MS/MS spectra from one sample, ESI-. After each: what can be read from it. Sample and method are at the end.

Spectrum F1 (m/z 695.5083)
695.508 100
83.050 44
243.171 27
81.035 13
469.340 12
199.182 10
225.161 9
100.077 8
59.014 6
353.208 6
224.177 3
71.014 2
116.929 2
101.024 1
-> Low-mass fragments fit 100.077 C5H10NO-, 83.050 C5H7O-, 81.035 C5H5O-, 59.014 C2H3O2-. CE 27.5.

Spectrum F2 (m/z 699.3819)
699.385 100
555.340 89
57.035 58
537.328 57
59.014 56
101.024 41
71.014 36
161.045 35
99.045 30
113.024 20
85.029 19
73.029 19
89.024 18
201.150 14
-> Precursor loses C6H10O5 to 537.328. Tentative formulas, best first: C32H59O16- (96% of fragment height). If C32H59O16-: peaks explained: 555.340 C26H51O12-, 537.328 C26H49O11-, 201.150 C11H21O3-, 161.045 C6H9O5-, 113.024 C5H5O3-, 101.024 C4H5O3-, 99.045 C5H7O2-, 89.024 C3H5O3-, 85.029 C4H5O2-, 73.029 C3H5O2-, 71.014 C3H3O2-, 59.014 C2H3O2-, 57.035 C3H5O-. CE 27.5.

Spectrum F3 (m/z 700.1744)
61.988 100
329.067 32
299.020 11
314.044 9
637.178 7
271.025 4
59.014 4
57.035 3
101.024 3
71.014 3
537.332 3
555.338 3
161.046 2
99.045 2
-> Tentative formulas, best first: C40H31NO9P- (90% of fragment height). CE 27.5.

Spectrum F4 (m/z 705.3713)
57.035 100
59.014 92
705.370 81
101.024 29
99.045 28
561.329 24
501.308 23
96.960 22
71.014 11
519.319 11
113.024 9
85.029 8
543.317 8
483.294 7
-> Low-mass fragments fit 113.024 C5H5O3-, 101.024 C4H5O3-, 99.045 C5H7O2-, 85.029 C4H5O2-, 71.014 C3H3O2-, 59.014 C2H3O2-, 57.035 C3H5O-. Tentative formulas, best first: C35H53N4O11- (88% of fragment height). CE 27.5.

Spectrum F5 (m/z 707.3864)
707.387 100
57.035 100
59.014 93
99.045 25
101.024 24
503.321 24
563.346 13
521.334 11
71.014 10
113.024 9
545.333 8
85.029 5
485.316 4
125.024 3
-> Low-mass fragments fit 113.024 C5H5O3-, 101.024 C4H5O3-, 99.045 C5H7O2-, 71.014 C3H3O2-, 59.014 C2H3O2-, 57.035 C3H5O-. Tentative formulas, best first: C35H55N4O11- (95% of fragment height). CE 27.5.

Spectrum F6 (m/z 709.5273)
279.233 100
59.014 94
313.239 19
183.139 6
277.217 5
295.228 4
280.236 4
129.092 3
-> Low-mass fragments fit 59.014 C2H3O2-. Tentative formulas, best first: C41H73O9- (84% of fragment height); C42H69N4O5- (90% of fragment height). CE 27.5.

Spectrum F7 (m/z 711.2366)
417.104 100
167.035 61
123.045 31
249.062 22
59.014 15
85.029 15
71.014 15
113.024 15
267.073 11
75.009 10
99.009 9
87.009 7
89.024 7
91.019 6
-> Tentative formulas, best first: C29H43O20- (94% of fragment height). If C29H43O20-: fragments: 417.104 C17H21O12-, 267.073 C9H15O9-, 249.062 C9H13O8-, 167.035 C8H7O4-, 123.045 C7H7O2-, 113.024 C5H5O3-, 99.009 C4H3O3-, 89.024 C3H5O3-, 87.009 C3H3O3-, 85.029 C4H5O2-, 75.009 C2H3O3-, 71.014 C3H3O2-, 59.014 C2H3O2-. CE 27.5.

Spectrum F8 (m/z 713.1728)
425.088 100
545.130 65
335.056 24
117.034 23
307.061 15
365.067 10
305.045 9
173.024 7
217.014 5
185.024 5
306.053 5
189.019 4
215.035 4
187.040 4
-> C34H33O17-; most likely C34H34O17 as [M-H]-. No structure assigned. Class: Flavonoids. (p = 0.84). CE 27.5.
Annotated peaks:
m/z 117.034 C8H5O-
m/z 187.040 C11H7O3-
m/z 215.035 C12H7O4-
m/z 307.061 C18H11O5-
m/z 335.056 C19H11O6-
m/z 365.067 C20H13O7-
m/z 425.088 C22H17O9-
m/z 545.130 C26H25O13- (loss of C8H8O4)

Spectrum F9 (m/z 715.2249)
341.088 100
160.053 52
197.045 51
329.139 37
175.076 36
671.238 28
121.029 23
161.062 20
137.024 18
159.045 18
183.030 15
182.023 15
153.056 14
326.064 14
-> Tentative composition C35H39O16-. (p = 0.53). CE 27.5.
Annotated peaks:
m/z 121.029 C7H5O2-
m/z 137.024 C7H5O3-
m/z 153.056 C8H9O3-
m/z 159.045 C10H7O2-
m/z 160.053 C10H8O2-•
m/z 161.062 C10H9O2-
m/z 175.076 C11H11O2-
m/z 182.023 C8H6O5-•
m/z 183.030 C8H7O5-
m/z 197.045 C9H9O5-
m/z 326.064 C14H14O9-•
m/z 329.139 C19H21O5-
m/z 341.088 C15H17O9-

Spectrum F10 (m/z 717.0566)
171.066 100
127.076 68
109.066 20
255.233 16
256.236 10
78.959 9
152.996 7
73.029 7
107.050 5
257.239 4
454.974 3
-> Low-mass fragments fit 171.066 C8H11O4-, 127.076 C7H11O2-, 109.066 C7H9O-, 73.029 C3H5O2-. CE 27.5.

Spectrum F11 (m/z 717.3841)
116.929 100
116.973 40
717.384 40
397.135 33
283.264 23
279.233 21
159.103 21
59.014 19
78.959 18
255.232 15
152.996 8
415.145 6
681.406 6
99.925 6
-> Low-mass fragments fit 159.103 C8H15O3-, 59.014 C2H3O2-. CE 27.5.

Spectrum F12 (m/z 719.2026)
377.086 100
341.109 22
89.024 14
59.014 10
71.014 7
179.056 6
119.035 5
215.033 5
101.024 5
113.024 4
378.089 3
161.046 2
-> Tentative formulas, best first: C24H40N4O19P- (100% of fragment height). If C24H40N4O19P-: fragments: 179.056 C6H11O6-, 119.035 C4H7O4-, 101.024 C4H5O3-, 89.024 C3H5O3-, 71.014 C3H3O2-, 59.014 C2H3O2-. CE 27.5.

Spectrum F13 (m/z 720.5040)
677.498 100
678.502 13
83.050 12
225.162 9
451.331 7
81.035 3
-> Precursor loses HNCO to 677.498. Low-mass fragments fit 83.050 C5H7O-. CE 27.5.

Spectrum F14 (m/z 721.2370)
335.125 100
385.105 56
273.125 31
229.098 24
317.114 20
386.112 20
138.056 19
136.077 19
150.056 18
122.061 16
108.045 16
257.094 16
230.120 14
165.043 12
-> Low-mass fragments fit 138.056 C7H8NO2-, 136.077 C8H10NO-, 122.061 C7H8NO-, 108.045 C6H6NO-. CE 27.5.

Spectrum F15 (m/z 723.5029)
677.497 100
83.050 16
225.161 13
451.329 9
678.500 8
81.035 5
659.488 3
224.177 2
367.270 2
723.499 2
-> Precursor loses CH2O2 to 677.497. Low-mass fragments fit 83.050 C5H7O-, 81.035 C5H5O-. CE 27.5.

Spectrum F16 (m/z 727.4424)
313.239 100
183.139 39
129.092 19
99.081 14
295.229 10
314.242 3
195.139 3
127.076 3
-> Low-mass fragments fit 129.092 C7H13O2-, 99.081 C6H11O-. CE 27.5.

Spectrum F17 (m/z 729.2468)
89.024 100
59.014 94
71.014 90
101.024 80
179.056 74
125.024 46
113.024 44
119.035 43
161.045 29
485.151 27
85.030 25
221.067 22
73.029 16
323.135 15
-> Tentative composition C29H45O21-. (p = 0.61). CE 27.5.
Annotated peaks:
m/z 59.014 C2H3O2-
m/z 71.014 C3H3O2-
m/z 73.029 C3H5O2-
m/z 85.030 C4H5O2-
m/z 89.024 C3H5O3-
m/z 101.024 C4H5O3-
m/z 113.024 C5H5O3-
m/z 119.035 C4H7O4-
m/z 125.024 C6H5O3-
m/z 161.045 C6H9O5-
m/z 179.056 C6H11O6-
m/z 221.067 C8H13O7-
m/z 323.135 C13H23O9-
m/z 485.151 C18H29O15-

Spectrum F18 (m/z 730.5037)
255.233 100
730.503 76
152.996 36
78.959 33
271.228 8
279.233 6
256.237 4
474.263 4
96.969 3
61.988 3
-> Tentative formulas, best first: C39H73NO9P- (94% of fragment height). If right, neutral C39H74NO9P, [M-H]-. If C39H73NO9P-: fragments: 279.233 C18H31O2-, 271.228 C16H31O3-, 255.233 C16H31O2-, 152.996 C3H6O5P-, 78.959 O3P-. CE 27.5.

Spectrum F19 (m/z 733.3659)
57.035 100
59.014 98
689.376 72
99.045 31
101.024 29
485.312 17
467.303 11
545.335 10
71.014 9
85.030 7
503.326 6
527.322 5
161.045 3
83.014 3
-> Precursor loses CO2 to 689.376. Low-mass fragments fit 101.024 C4H5O3-, 99.045 C5H7O2-, 85.030 C4H5O2-, 71.014 C3H3O2-, 59.014 C2H3O2-, 57.035 C3H5O-. CE 27.5.

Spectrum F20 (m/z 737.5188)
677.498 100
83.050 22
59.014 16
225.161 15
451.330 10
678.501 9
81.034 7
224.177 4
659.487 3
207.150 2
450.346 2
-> Precursor loses C2H4O2 to 677.498. Low-mass fragments fit 83.050 C5H7O-, 81.034 C5H5O-, 59.014 C2H3O2-. CE 27.5.

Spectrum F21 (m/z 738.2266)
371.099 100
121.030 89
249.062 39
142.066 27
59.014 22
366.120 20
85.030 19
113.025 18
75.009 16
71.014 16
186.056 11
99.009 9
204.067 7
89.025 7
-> Tentative formulas, best first: C33H40NO18- (100% of fragment height). If right, neutral C33H41NO18, [M-H]-. If C33H40NO18-: fragment formulas: 371.099 C16H19O10-, 366.120 C17H20NO8-, 249.062 C9H13O8-, 204.067 C11H10NO3-, 186.056 C11H8NO2-, 142.066 C10H8N-, 121.030 C7H5O2-, 113.025 C5H5O3-, 99.009 C4H3O3-, 89.025 C3H5O3-, 85.030 C4H5O2-, 75.009 C2H3O3-, 71.014 C3H3O2-, 59.014 C2H3O2-. CE 27.5.

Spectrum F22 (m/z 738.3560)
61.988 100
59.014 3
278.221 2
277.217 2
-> No annotation. CE 27.5.

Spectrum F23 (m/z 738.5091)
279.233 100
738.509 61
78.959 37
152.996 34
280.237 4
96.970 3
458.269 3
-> C41H73NO8P-; most likely C41H74NO8P as [M-H]-. No structure assigned. Class: Glycerophospholipids. (p = 0.99). CE 27.5.
Annotated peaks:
m/z 78.959 O3P-
m/z 152.996 C3H6O5P-
m/z 279.233 C18H31O2-
m/z 738.509 C41H73NO8P- precursor
Structure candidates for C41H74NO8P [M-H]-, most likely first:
LNAPE 18:2/N-18:2, CCCCCC=CCC=CCCCCCCCC(=O)NCCOP(=O)(O)OCC(O)COC(=O)CCCCCCCC=CCC=CCCCCC 30%
other 70%

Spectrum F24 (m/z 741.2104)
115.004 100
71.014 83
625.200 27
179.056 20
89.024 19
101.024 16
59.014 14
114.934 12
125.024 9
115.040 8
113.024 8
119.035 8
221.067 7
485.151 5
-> Low-mass fragments fit 125.024 C6H5O3-, 119.035 C4H7O4-, 115.040 C5H7O3-, 115.004 C4H3O4-, 113.024 C5H5O3-, 101.024 C4H5O3-, 89.024 C3H5O3-, 71.014 C3H3O2-, 59.014 C2H3O2-. Tentative formulas, best first: C40H38O12P- (95% of fragment height). CE 27.5.

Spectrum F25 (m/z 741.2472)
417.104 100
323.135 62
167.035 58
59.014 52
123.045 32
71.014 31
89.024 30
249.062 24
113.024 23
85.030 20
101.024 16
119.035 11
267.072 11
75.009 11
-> Tentative formulas, best first: C30H45O21- (100% of fragment height). If C30H45O21-: assigned ions: 417.104 C17H21O12-, 323.135 C13H23O9-, 267.072 C9H15O9-, 249.062 C9H13O8-, 167.035 C8H7O4-, 123.045 C7H7O2-, 119.035 C4H7O4-, 113.024 C5H5O3-, 101.024 C4H5O3-, 89.024 C3H5O3-, 85.030 C4H5O2-, 75.009 C2H3O3-, 71.014 C3H3O2-, 59.014 C2H3O2-. CE 27.5.

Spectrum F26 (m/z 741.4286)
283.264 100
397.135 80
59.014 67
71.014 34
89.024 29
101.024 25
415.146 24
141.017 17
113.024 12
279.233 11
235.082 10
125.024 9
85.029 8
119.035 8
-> Low-mass fragments fit 125.024 C6H5O3-, 119.035 C4H7O4-, 113.024 C5H5O3-, 101.024 C4H5O3-, 89.024 C3H5O3-, 85.029 C4H5O2-, 71.014 C3H3O2-, 59.014 C2H3O2-. CE 27.5.

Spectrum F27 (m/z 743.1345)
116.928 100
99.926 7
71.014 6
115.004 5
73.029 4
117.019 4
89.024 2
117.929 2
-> Low-mass fragments fit 115.004 C4H3O4-, 71.014 C3H3O2-. CE 27.5.

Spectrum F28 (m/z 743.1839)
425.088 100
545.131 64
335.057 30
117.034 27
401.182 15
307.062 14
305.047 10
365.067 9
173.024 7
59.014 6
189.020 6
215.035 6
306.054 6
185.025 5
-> C35H35O18-; most likely C35H36O18 as [M-H]-. No structure assigned. (p = 0.78). CE 27.5.
Annotated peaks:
m/z 59.014 C2H3O2-
m/z 117.034 C8H5O-
m/z 215.035 C12H7O4-
m/z 307.062 C18H11O5-
m/z 335.057 C19H11O6-
m/z 365.067 C20H13O7-
m/z 425.088 C22H17O9-
m/z 545.131 C26H25O13- (loss of C9H10O5)

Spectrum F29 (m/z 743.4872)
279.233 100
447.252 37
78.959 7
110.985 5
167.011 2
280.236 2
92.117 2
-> Tentative composition C40H72O10P-. (p = 0.79). CE 27.5.
Annotated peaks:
m/z 78.959 O3P-
m/z 110.985 CH4O4P-
m/z 279.233 C18H31O2-
m/z 447.252 C22H40O7P-
Structure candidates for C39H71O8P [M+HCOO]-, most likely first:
CCCCCC=CCC=CCCCCCCCC(=O)OC(COC(=O)CCCCCCCC=CCCCCCCC)COP(=O)(O)OC 30%
CCCCCC=CCC=CCCCCCCCC(=O)OCC(COP(=O)(O)OC)OC(=O)CCCCCCCC=CCCCCCCC (in silico) 4%
other 66%

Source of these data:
Species named by the depositors: Triticum aestivum
Mass spectrometer: Q Exactive
Data set: Reference metabolome of Triticum aestivum, several tissues, redundant spectra removed
